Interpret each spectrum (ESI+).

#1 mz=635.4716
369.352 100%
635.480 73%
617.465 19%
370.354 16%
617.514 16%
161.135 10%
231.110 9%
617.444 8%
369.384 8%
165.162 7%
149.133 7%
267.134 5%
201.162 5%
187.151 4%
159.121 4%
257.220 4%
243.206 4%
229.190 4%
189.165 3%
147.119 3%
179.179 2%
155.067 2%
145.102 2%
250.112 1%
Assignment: Precursor loses H2O to 617.465. Small ions: 149.133 C11H17+. Observed at 6.2 min.

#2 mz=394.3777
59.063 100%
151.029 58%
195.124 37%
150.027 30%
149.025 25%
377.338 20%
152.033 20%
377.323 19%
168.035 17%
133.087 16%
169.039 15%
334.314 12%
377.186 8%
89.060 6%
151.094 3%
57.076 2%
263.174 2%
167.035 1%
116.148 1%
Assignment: Small ions: 133.087 C6H13O3+, 89.060 C4H9O2+. Possible markers: 133.087 (polyethylene glycol unit). Observed at 3.9 min.

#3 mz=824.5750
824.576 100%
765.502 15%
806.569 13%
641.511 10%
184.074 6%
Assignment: Tentative composition C46H83NO9P+. Estimated probability 0.59. Observed at 5.2 min.
Assigned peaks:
184.074 C5H15NO4P+
806.569 C46H81NO8P+ loss of H2O
824.576 C46H83NO9P+ precursor

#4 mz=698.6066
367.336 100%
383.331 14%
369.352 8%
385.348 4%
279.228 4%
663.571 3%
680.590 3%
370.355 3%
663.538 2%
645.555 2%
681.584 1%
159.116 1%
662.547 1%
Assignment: Likely the lipid CE 18:2;O2 (C45H76O4, [M+NH4]+). Estimated probability 0.88. Observed at 7.5 min.
Assigned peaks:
367.336 C27H43+
369.352 C27H45+
383.331 C27H43O+
385.348 C27H45O+

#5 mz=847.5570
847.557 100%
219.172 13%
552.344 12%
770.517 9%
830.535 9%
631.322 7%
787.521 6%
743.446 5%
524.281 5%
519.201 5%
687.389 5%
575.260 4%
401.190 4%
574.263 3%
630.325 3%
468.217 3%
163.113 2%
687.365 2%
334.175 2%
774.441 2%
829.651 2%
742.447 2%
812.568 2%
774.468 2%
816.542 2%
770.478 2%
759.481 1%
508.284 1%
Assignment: Precursor loses NH3 to 830.535. Small ions: 163.113 C11H15O+. Observed at 5.5 min.

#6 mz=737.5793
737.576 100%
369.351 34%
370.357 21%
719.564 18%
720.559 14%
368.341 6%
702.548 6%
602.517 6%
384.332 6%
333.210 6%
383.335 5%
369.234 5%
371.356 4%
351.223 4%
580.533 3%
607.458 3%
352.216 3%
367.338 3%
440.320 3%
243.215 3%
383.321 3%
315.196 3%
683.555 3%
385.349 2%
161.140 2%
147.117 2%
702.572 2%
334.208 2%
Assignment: Small ions: 161.140 C6H17N4O+, 147.117 C11H15+. Observed at 6.4 min.

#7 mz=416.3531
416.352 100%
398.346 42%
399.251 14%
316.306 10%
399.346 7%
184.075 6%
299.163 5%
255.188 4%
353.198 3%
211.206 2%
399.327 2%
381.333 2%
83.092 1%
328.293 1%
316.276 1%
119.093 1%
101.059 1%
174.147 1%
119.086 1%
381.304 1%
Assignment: Tentative composition C27H46NO2+. A better scan would help confirm this. Observed at 3.4 min.

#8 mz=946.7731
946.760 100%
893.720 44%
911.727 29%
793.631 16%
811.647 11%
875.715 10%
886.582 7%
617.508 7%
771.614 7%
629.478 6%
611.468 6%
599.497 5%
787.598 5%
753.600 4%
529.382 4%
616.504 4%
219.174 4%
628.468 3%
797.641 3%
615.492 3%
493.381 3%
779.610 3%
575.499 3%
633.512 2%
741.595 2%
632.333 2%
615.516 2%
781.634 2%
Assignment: Tentative composition C50H108NO14+. Another ion of the same compound would help confirm this. Observed at 7.4 min.

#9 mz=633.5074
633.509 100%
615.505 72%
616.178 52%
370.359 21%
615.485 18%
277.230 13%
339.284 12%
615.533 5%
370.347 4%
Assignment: The ion is C39H69O6+. A better scan would help confirm this. Observed at 6.2 min.

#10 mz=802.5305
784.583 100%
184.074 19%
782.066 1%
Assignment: Tentative composition C46H77NO8P+. Much of the strong signal is not assigned to this ion. Observed at 5.1 min.

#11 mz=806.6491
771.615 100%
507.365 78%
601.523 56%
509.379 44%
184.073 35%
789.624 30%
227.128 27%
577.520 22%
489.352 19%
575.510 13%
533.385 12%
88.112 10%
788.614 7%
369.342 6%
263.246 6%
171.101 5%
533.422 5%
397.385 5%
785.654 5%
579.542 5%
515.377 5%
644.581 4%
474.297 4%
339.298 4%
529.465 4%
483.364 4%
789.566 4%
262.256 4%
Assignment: Precursor loses NH3 to 789.624, H2O + NH3 to 771.615. Small ions: 88.112 C5H14N+. Observed at 7.4 min.

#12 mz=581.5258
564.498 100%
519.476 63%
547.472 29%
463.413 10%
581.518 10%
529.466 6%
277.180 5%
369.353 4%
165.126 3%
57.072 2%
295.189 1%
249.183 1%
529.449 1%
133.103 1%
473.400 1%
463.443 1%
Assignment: Ranked ion formulas (unconfirmed): C35H69N2O4+ (score 0.91, explains 57%). Under C35H69N2O4+: assigned ions: 564.498 C35H66NO4+, 519.476 C34H63O3+, 463.413 C30H55O3+, 277.180 C17H25O3+. Observed at 6.2 min.

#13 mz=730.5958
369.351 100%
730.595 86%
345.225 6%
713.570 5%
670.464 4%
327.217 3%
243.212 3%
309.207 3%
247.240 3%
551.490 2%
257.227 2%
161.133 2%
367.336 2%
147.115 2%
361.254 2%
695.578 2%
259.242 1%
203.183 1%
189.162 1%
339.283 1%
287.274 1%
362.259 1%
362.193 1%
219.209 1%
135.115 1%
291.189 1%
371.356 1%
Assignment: Ranked ion formulas (unconfirmed): C43H81NNaO6+ (score 0.10, explains 86%). Observed at 7.6 min.

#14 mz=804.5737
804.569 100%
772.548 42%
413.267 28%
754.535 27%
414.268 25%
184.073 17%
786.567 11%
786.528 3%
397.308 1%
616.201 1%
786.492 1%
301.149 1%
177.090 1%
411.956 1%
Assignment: Precursor loses H2O to 786.567, CH4O to 772.548. Observed at 3.7 min.

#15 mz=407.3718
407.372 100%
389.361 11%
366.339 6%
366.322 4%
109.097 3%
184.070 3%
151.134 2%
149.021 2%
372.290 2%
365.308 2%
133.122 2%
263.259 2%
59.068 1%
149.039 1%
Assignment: Precursor loses H2O to 389.361. Small ions: 133.122 C7H17O2+. Observed at 3.7 min.

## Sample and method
Organism: Rattus norvegicus
Study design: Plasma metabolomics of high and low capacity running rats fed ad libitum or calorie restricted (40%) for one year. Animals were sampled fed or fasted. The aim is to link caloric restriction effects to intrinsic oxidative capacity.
Sample metadata: feeding state: Fed; material: plasma; method: reversed phase LC-QTOF; treatment: caloric restriction 40%; time: 52 weeks of diet; genotype: low capacity runner
Dataset: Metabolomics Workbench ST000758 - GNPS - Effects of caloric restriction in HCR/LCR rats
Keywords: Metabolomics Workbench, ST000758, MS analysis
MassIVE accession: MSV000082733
